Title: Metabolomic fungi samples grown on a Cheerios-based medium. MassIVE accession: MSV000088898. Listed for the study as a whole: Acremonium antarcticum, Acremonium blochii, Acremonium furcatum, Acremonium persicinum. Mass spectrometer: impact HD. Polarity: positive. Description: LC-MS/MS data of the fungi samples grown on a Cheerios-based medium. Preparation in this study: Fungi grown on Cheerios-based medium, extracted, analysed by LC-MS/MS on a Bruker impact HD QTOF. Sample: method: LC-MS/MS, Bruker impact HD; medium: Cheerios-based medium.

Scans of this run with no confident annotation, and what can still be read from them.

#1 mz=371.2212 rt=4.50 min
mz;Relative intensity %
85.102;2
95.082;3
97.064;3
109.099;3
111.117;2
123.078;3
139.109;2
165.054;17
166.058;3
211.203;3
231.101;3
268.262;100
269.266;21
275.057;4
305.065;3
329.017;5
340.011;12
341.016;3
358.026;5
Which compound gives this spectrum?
Ion formula probably C23H31O4+. Much of the strong signal is not assigned to this ion.

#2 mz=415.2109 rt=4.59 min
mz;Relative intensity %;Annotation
69.033;6;C4H5O+
91.055;5;
93.071;5;
95.086;5;
97.064;9;C6H9O+
107.084;17;C8H11+
109.063;8;
111.041;5;
119.084;100;C9H11+
120.089;19;
121.067;6;
123.042;5;
123.079;8;C8H11O+
135.078;26;C9H11O+
136.081;8;
137.058;5;C8H9O2+
139.075;8;C8H11O2+
153.051;6;
155.068;8;
165.086;6;
173.099;5;
179.107;6;
185.062;5;
197.078;12;
197.135;5;
199.013;20;
205.101;13;
209.078;16;
223.091;9;
233.097;6;
251.089;5;C13H15O5+
253.199;10;
255.119;8;
322.106;14;
413.196;5;
413.284;6;
What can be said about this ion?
Likely formula C24H30O6 ([M+H]+, ion C24H31O6+). This scan alone may not settle the call.
Candidates for C24H30O6 [M+H]+, with the chance of each: Austinoneol, C=C1C2(C)CC3=C(C)C4(C=CC(=O)OC4(C)C)CCC3(C)C1(C(=O)OC)C(=O)C2O, p=0.12 | CCc1ccc(C2OC3COC(c4ccc(CC)cc4)OC3C(C(O)CO)O2)cc1, p=0.06 | Dimethyldibenzylidene sorbitol, Cc1ccc(C2OC3COC(c4ccc(C)c(C)c4)OC3C(C(O)CO)O2)cc1C, p=0.05 | something else, p=0.77

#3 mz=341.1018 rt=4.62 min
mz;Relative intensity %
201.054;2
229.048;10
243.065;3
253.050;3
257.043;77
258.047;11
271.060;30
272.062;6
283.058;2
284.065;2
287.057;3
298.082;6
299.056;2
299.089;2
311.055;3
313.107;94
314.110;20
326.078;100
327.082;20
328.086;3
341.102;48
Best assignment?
The ion is C19H17O6+. This ion alone may not settle the call.

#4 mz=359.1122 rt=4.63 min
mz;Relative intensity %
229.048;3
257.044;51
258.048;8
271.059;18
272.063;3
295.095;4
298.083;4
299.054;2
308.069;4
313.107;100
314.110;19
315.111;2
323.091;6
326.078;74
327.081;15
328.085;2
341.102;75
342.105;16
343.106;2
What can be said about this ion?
Ion formula probably C19H19O7+. This ion alone may not settle the call.

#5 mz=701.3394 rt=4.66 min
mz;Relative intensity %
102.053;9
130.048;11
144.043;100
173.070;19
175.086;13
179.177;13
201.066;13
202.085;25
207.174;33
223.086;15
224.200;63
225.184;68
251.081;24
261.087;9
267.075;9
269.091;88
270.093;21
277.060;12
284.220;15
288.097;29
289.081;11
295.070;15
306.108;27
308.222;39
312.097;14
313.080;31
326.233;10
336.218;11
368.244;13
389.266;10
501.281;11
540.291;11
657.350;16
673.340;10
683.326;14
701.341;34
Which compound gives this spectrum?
Losses from the precursor: H2O to 683.326, CO to 673.340.

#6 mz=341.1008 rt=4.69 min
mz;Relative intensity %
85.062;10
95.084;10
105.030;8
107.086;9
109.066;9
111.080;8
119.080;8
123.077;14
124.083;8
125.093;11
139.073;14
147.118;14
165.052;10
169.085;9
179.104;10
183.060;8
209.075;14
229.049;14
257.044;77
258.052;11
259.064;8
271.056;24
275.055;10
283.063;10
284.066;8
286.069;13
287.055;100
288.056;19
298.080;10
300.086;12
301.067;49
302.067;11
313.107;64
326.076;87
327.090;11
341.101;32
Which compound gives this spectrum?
Ion formula probably C19H17O6+.

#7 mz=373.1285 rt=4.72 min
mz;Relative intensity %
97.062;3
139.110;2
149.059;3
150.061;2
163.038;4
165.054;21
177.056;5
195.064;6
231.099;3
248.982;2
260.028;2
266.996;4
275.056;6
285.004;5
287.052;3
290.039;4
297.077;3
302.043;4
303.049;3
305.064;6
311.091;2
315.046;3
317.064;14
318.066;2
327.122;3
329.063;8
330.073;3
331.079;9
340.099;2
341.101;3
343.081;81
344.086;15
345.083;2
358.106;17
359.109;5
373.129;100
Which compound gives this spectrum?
Losses from the precursor: C3H6 to 331.079, C4H8 to 317.064. Ranked ion formulas (unconfirmed): C21H17N4O3+ (score 0.29, explains 68%); C15H26NaO7S+ (score 0.15, explains 72%).

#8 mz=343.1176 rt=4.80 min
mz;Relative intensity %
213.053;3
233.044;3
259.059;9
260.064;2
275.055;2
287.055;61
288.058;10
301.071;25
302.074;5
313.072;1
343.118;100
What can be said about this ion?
Ranked ion formulas (unconfirmed): C20H15N4O2+ (score 0.10, explains 69%).

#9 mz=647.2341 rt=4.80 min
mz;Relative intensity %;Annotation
149.058;6;C9H9O2+
155.070;3;
167.070;3;
177.053;30;C10H9O3+
178.057;3;
195.064;100;C10H11O4+
196.068;12;
281.103;9;
What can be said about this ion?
Ion formula probably C32H39O14+.
Candidates for C32H38O14 [M+H]+, with the chance of each: CC1CC(=O)OC(C)Cc2cc(O)cc(O)c2C(=O)OC(C)CC(=O)OC(C)Cc2cc(O)cc(O)c2C(=O)OC(C)CC(=O)O1, p=0.35 | Obuticin, CC1CC(=O)OC(C)Cc2cc(O)cc(O)c2C(=O)OC(C)Cc2cc(O)cc(O)c2C(=O)OC(C)CC(=O)OC(C)CC(=O)O1, p=0.16 | something else, p=0.49

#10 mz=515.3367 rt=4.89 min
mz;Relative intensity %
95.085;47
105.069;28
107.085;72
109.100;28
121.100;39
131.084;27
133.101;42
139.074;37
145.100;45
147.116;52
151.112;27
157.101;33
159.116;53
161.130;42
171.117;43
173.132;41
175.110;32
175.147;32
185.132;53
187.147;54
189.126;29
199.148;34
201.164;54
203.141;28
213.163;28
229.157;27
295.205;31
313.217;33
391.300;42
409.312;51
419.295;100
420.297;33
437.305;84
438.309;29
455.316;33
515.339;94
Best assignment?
By mass alone: 161.130 C12H17+, 159.116 C12H15+, 147.116 C11H15+, 145.100 C11H13+, 133.101 C10H13+, 131.084 C10H11+, 121.100 C9H13+, 109.100 C8H13+, 107.085 C8H11+, 105.069 C8H9+, 95.085 C7H11+.

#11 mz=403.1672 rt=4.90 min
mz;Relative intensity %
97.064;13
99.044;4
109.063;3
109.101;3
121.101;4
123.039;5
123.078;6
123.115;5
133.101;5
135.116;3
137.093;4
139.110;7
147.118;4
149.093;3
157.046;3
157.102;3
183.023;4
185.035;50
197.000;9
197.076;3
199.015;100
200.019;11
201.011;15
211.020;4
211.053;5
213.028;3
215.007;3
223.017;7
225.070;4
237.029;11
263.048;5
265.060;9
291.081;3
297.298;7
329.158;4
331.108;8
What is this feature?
Likely formula C23H27ClO4 ([M+H]+, ion C23H28ClO4+).

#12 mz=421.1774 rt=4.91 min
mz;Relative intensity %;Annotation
97.064;5;C6H9O+
99.043;3;
105.070;3;
109.064;5;C7H9O+
109.101;5;C8H13+
119.084;5;C9H11+
121.099;4;
123.079;8;C8H11O+
133.100;3;
165.052;3;
171.018;11;C8H8ClO2+
173.015;3;
179.106;4;
196.999;8;C9H6ClO3+
199.015;100;C9H8ClO3+
200.020;12;
201.013;41;
202.019;3;
211.018;5;
213.030;4;
221.152;11;C14H21O2+
227.028;3;
237.030;10;C12H10ClO3+
239.037;4;
248.057;3;
263.049;3;
265.054;5;
267.066;3;
289.058;3;
319.107;3;
330.158;3;
331.105;4;
332.162;4;
391.169;3;
419.145;4;
419.209;3;
Annotation?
Likely formula C23H29ClO5 ([M+H]+, ion C23H30ClO5+).
Candidates for C23H29ClO5 [M+H]+, with the chance of each: Ascofuranone, CC(=CCc1c(O)c(Cl)c(C)c(C=O)c1O)CCC=C(C)C1CC(=O)C(C)(C)O1, p=0.34 | C=C(C=CC1(C)C(C)CCC(=O)C1C)C(O)Cc1c(O)c(Cl)c(C)c(C=O)c1O, p=0.06 | something else, p=0.60

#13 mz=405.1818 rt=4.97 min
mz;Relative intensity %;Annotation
93.069;5;C7H9+
109.064;4;C7H9O+
113.058;5;
115.076;4;
119.085;9;C9H11+
123.077;8;
125.092;5;
133.102;4;
135.115;4;C10H15+
137.096;5;C9H13O+
137.135;4;
139.110;5;C9H15O+
141.053;4;C7H9O3+
149.094;8;
169.081;4;
183.019;5;C9H8ClO2+
185.036;4;C9H10ClO2+
197.000;10;
199.013;100;C9H8ClO3+
200.017;4;
201.012;39;
201.090;5;C13H13O2+
202.015;6;
205.157;5;C14H21O+
213.029;5;C10H10ClO3+
215.028;7;
237.020;4;
239.032;16;
255.114;6;
263.057;4;
265.063;6;
278.180;4;
283.262;10;
293.078;6;
331.106;4;C19H20ClO3+ (loss of C4H10O)
343.106;4;C20H20ClO3+ (loss of C3H10O)
What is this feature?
[M+H]+ of C23H29ClO4; a weak lead is ascochlorin, CC(C=CC1(C)C(C)CCC(=O)C1C)=CCc1c(O)c(Cl)c(C)c(C=O)c1O or something close to it.
Candidates for C23H29ClO4 [M+H]+, with the chance of each: ascochlorin, CC(C=CC1(C)C(C)CCC(=O)C1C)=CCc1c(O)c(Cl)c(C)c(C=O)c1O, p=0.34 | Cc1c(Cl)c(O)c2c(c1C=O)OC(C)(C=CC1(C)C(C)CCC(=O)C1C)CC2, p=0.18 | CC(C=CC1(C)CCC(C)C(=O)C1C)=CCc1c(O)c(Cl)c(C)c(C=O)c1O, p=0.03 | something else, p=0.45

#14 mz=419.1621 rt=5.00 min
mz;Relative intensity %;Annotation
95.083;3;
107.088;3;
109.100;6;C8H13+
117.071;2;
123.041;3;
123.079;3;
125.097;3;
133.101;4;C10H13+
135.077;2;
135.116;3;
137.094;5;
145.098;3;
147.115;4;
149.096;3;
155.023;2;
163.111;2;
171.020;5;C8H8ClO2+
196.999;7;C9H6ClO3+
199.015;100;C9H8ClO3+
200.017;3;
201.013;13;
212.995;4;
213.032;3;
223.013;3;
237.030;15;C12H10ClO3+
239.045;8;C12H12ClO3+
251.047;3;
263.043;3;
265.069;2;
277.058;5;
291.076;4;C16H16ClO3+
317.092;3;
329.089;5;
345.126;2;
363.087;3;
364.092;13;
Best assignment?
Likely formula C23H27ClO5 ([M+H]+, ion C23H28ClO5+).
Candidates for C23H27ClO5 [M+H]+, with the chance of each: CC(=CCc1c(O)c(Cl)c(C)c(C=O)c1O)CCC=C(C)C1=CC(=O)C(C)(C)O1, p=0.39 | something else, p=0.61

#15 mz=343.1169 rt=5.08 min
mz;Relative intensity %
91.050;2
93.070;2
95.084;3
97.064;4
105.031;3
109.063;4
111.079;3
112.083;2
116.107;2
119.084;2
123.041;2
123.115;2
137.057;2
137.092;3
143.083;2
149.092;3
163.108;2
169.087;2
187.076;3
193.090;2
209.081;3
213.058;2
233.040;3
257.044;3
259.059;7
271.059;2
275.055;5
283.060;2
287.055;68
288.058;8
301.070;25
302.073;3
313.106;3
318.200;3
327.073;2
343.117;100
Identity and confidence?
Ion formula probably C19H19O6+. The call may need more than this one scan.

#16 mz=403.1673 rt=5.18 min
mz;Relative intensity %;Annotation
101.059;4;C5H9O2+
105.068;10;C8H9+
106.064;12;
119.083;5;
121.101;8;C9H13+
123.078;7;
132.041;6;
133.100;10;C10H13+
135.115;6;C10H15+
139.074;5;C8H11O2+
139.111;6;C9H15O+
150.053;32;
159.117;9;
165.054;18;
171.019;9;C8H8ClO2+
173.131;6;C13H17+
191.173;5;
196.998;10;C9H6ClO3+
199.015;100;C9H8ClO3+
200.018;11;
201.013;16;
202.093;5;
207.096;4;
213.032;11;
225.090;6;C15H13O2+
237.030;23;C12H10ClO3+
239.025;8;
239.047;10;
263.044;13;C14H12ClO3+
265.056;8;
267.058;5;
279.078;6;
291.079;5;
319.117;6;
329.104;5;
331.106;12;C19H20ClO3+ (loss of C4H8O)
What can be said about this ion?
Likely formula C23H27ClO4 ([M+H]+, ion C23H28ClO4+).
Candidates, with the chance of each: Ilicicolin E, CC(C=CC1(C)C(C)C=CC(=O)C1C)=CCc1c(O)c(Cl)c(C)c(C=O)c1O as [M+H]+, p=0.07 | Ascofuranone, CC(=CCc1c(O)c(Cl)c(C)c(C=O)c1O)CCC=C(C)C1CC(=O)C(C)(C)O1 as [M+H-H2O]+, p=0.05 | C=C(C=CC1(C)C(C)CCC(=O)C1C)C(O)Cc1c(O)c(Cl)c(C)c(C=O)c1O as [M+H-H2O]+, p=0.04 | something else, p=0.84
